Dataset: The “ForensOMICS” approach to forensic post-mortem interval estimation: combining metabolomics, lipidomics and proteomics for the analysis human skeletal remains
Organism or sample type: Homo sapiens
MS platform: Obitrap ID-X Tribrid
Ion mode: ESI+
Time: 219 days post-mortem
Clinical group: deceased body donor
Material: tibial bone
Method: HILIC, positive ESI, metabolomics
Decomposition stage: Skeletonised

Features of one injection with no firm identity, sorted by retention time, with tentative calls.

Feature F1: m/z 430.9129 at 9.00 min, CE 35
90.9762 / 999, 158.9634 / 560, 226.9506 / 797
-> Likely salt cluster ion: C6H6O12Na7+. (p = 0.84)

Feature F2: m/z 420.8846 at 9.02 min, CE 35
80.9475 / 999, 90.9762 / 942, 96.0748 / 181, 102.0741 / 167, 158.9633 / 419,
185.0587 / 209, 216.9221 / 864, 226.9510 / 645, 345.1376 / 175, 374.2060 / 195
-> Likely inorganic or metal-containing ion. (p = 0.80)

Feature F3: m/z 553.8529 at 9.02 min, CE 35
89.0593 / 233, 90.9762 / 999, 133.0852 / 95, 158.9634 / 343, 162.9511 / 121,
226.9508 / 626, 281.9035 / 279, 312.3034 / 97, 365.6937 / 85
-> Likely inorganic or metal-containing ion. (p = 0.80)

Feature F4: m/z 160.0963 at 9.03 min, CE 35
58.0649 / 159 = C3H8N+ (C4H6O3 lost), 64.9832 / 38, 72.0804 / 45 = C4H10N+ (C3H4O3 lost), 88.0753 / 269 = C4H10NO+ (C3H4O2 lost), 92.0524 / 36,
93.0362 / 52, 100.0751 / 44 = C5H10NO+ (C2H4O2 lost), 112.9725 / 29, 130.1149 / 29, 160.0963 / 999 = C7H14NO3+ (precursor)
-> C7H14NO3+; most likely C7H13NO3 as [M+H]+. No structure assigned. (p = 0.74).
Ranked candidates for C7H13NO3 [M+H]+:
Betonicine, C[N+]1(C)CC(O)CC1C(=O)[O-] (0.12)
3,7,9-trioxabicyclo[3.3.1]nonan-1-ylmethanamine, NCC12COCC(COC1)O2 (0.05)
not listed (0.83)

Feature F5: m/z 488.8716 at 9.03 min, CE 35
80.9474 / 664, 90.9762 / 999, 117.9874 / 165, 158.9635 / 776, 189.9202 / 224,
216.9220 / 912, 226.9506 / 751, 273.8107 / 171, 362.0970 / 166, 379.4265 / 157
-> Likely inorganic or metal-containing ion. (p = 0.80)

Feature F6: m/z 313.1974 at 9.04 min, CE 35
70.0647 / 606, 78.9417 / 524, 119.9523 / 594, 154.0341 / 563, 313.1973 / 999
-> Ion formula C13H25N6O3+; adduct and structure open. This scan alone may not settle the call. Much of the strong signal is not assigned to this ion.

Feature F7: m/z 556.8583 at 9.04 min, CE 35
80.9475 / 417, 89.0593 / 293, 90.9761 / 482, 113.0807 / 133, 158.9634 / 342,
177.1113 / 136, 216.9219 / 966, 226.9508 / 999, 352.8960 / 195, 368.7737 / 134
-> Likely inorganic or metal-containing ion. (p = 0.80) The spectrum may be mixed.

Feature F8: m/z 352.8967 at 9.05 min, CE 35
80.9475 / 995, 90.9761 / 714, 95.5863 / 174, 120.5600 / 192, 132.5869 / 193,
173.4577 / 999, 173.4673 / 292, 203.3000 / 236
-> Likely inorganic or metal-containing ion. This scan alone may not settle the call. (p = 0.78)
